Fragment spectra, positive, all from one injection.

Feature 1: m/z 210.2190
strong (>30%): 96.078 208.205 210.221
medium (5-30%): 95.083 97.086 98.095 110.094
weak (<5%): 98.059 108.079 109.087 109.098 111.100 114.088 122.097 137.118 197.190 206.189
Best ion formula, uncertain: C14H28N+. This scan alone may not settle the call. Observed at 7.4 min.

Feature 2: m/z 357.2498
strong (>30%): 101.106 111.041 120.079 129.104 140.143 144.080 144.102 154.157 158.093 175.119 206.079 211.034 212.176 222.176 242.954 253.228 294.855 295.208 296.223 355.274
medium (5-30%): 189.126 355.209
By mass alone: 154.157 C10H20N+, 140.143 C9H18N+, 101.106 C5H13N2+. Observed at 7.5 min.

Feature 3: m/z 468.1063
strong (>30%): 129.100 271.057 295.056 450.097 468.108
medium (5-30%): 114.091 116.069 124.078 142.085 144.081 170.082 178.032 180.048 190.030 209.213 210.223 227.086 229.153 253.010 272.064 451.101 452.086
Neutral losses: H2O to 450.097. By mass alone: 116.069 C5H10NO2+. Ranked ion formulas (unconfirmed): C15H22N3O14+, score 0.39. Observed at 8.0 min.

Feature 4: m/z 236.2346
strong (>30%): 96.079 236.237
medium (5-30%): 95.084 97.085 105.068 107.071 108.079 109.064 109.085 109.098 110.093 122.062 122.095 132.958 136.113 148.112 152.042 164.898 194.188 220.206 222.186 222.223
Likely formula C16H29N ([M+H]+, ion C16H30N+). This scan alone may not settle the call. Confidence 0.74. Observed at 8.0 min.
Annotated peaks: 95.084 C7H11+ | 96.079 C6H10N+ | 105.068 C8H9+ | 108.079 C7H10N+ | 122.095 C8H12N+ | 194.188 C13H24N+ (C3H6 lost) | 220.206 C15H26N+ (CH4 lost) | 236.237 C16H30N+ precursor

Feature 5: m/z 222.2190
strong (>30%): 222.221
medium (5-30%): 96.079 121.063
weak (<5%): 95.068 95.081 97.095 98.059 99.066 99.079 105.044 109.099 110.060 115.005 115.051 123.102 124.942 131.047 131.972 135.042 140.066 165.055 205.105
Not annotated. Observed at 8.2 min.

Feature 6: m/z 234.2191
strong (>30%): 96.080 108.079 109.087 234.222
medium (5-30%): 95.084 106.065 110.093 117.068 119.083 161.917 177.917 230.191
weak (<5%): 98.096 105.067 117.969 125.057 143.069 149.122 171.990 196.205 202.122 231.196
Best ion formula, uncertain: C16H28N+. This scan alone may not settle the call. Confidence 0.54. Observed at 8.4 min.
Annotated peaks: 95.084 C7H11+ | 96.080 C6H10N+ | 98.096 C6H12N+ | 106.065 C7H8N+ | 108.079 C7H10N+ | 117.068 C9H9+ | 119.083 C9H11+ | 234.222 C16H28N+ precursor

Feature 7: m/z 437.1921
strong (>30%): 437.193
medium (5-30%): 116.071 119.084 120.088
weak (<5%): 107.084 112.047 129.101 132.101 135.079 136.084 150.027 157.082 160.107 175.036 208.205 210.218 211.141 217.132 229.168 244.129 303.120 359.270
By mass alone: 116.071 C5H10NO2+. Observed at 8.4 min.

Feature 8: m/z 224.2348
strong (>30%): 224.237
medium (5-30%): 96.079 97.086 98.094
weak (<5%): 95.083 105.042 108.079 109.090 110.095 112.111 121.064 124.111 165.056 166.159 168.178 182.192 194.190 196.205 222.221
Ranked ion formulas (unconfirmed): C15H30N+, score 0.71. If C15H30N+: assigned ions: 196.205 C13H26N+, 124.111 C8H14N+, 112.111 C7H14N+, 110.095 C7H12N+, 98.094 C6H12N+, 96.079 C6H10N+. Observed at 8.4 min.

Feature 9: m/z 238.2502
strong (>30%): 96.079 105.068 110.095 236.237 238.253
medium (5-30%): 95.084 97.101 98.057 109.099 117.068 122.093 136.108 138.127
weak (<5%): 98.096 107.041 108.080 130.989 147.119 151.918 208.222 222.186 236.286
Ranked ion formulas (unconfirmed): C16H32N+, score 0.53. If C16H32N+: peaks explained: 138.127 C9H16N+, 110.095 C7H12N+, 109.099 C8H13+, 98.096 C6H12N+, 97.101 C7H13+, 96.079 C6H10N+, 95.084 C7H11+. Observed at 8.5 min.

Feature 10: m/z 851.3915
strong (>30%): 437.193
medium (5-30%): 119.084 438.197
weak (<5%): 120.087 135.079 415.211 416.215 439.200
Best ion formula, uncertain: C48H60NaO12+. Confidence 0.79. Observed at 8.8 min.
Annotated peaks: 119.084 C9H11+ | 135.079 C9H11O+

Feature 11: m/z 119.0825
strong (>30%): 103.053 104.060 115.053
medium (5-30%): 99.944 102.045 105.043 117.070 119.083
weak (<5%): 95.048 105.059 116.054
Best ion formula, uncertain: C9H11+. Confidence 0.90. Observed at 8.8 min.
Annotated peaks: 103.053 C8H7+ (CH4 lost) | 119.083 C9H11+ precursor

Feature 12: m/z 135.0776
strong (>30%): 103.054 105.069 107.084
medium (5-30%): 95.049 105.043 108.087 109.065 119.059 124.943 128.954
Best ion formula, uncertain: C9H11O+. Confidence 0.67. Observed at 8.8 min.
Annotated peaks: 95.049 C6H7O+ (C3H4 lost) | 103.054 C8H7+ (CH4O lost) | 105.069 C8H9+ (CH2O lost) | 107.084 C8H11+ (CO lost) | 109.065 C7H9O+ (C2H2 lost)

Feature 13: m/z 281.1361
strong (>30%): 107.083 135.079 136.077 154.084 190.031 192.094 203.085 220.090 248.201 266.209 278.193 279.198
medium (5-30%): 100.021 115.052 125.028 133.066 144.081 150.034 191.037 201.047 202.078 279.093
The ion is C15H21O5+. This scan alone may not settle the call. Much of the strong signal is not assigned to this ion. Observed at 8.9 min.

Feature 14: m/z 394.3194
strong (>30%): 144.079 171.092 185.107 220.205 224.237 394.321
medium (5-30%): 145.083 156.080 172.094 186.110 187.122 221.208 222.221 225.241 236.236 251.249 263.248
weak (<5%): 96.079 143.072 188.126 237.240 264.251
Ranked ion formulas (unconfirmed): C26H40N3+, score 0.23. Observed at 9.0 min.

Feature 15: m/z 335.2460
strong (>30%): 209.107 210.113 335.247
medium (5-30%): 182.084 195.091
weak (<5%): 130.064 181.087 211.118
Best ion formula, uncertain: C23H31N2+. Confidence 0.65. Observed at 9.0 min.
Annotated peaks: 195.091 C13H11N2+ | 209.107 C14H13N2+ | 335.247 C23H31N2+ precursor

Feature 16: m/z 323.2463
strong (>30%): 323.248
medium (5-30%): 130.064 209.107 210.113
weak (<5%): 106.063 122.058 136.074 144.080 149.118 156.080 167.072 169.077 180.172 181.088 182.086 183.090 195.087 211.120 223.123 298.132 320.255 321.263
Best ion formula, uncertain: C22H31N2+. Confidence 0.59. Observed at 9.1 min.
Annotated peaks: 106.063 C7H8N+ | 130.064 C9H8N+ | 144.080 C10H10N+ | 156.080 C11H10N+ | 180.172 C12H22N+ | 183.090 C12H11N2+ | 209.107 C14H13N2+ | 211.120 C14H15N2+ | 223.123 C15H15N2+ | 323.248 C22H31N2+ precursor

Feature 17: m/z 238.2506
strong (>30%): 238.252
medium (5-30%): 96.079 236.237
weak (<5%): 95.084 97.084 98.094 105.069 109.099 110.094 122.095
Best ion formula, uncertain: C16H32N+. This scan alone may not settle the call. Confidence 0.69. Observed at 9.2 min.
Annotated peaks: 95.084 C7H11+ | 96.079 C6H10N+ | 98.094 C6H12N+ | 109.099 C8H13+ | 110.094 C7H12N+ | 238.252 C16H32N+ precursor

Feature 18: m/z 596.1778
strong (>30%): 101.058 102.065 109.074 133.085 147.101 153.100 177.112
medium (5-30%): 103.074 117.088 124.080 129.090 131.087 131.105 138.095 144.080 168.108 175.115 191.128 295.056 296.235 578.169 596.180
Unknown. Observed at 9.2 min.

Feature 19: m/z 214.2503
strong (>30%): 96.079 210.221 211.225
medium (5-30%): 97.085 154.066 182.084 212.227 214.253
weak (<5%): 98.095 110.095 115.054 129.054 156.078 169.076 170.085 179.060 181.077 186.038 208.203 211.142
Best ion formula, uncertain: C14H32N+. This scan alone may not settle the call. Much of the strong signal is not assigned to this ion. Observed at 9.6 min.

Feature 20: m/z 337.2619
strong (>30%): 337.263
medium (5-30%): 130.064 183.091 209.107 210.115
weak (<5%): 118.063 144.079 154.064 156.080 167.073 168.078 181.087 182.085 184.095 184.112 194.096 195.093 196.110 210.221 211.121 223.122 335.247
Likely formula C23H32N2 ([M+H]+, ion C23H33N2+). Confidence 0.78. Observed at 9.7 min.
Annotated peaks: 118.063 C8H8N+ | 130.064 C9H8N+ | 144.079 C10H10N+ | 154.064 C11H8N+ | 156.080 C11H10N+ | 168.078 C12H10N+ | 183.091 C12H11N2+ | 184.112 C13H14N+ | 194.096 C14H12N+ | 196.110 C14H14N+ | 209.107 C14H13N2+ | 210.221 C14H28N+ | 223.122 C15H15N2+ | 337.263 C23H33N2+ precursor

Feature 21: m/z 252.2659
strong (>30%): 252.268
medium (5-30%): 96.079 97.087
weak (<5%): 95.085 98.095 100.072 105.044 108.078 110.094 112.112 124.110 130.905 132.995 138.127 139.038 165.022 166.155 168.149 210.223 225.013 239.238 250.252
Best ion formula, uncertain: C17H34N+. Confidence 0.57. Observed at 9.7 min.
Chance of each structure for C17H33N [M+H]+: 6-dodecyl-2,3,4,5-tetrahydropyridine, CCCCCCCCCCCCC1=NCCCC1, p=0.15 | 4-(2,3-dimethyldecyl)-1-methyl-2,3-dihydropyrrole, CCCCCCCC(C)C(C)CC1=CN(C)CC1, p=0.12 | Heptadecanenitrile, CCCCCCCCCCCCCCCCC#N, p=0.04 | other, p=0.69
Annotated peaks: 95.085 C7H11+ | 96.079 C6H10N+ | 98.095 C6H12N+ | 110.094 C7H12N+ | 112.112 C7H14N+ | 124.110 C8H14N+ | 138.127 C9H16N+ | 252.268 C17H34N+ precursor

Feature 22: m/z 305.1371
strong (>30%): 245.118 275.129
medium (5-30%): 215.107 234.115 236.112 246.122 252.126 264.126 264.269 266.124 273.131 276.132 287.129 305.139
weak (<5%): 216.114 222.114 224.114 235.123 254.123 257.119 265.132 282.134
Likely calcium adduct ion: CaC12H24N3O2Na+. Confidence 0.64. Observed at 9.8 min.

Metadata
Sample origin: Xenorhabdus
Acquired on: impact
Preparation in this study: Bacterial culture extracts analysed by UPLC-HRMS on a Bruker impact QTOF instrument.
Title: Xenorhabdus Photorhabdus GoetheUni
Repository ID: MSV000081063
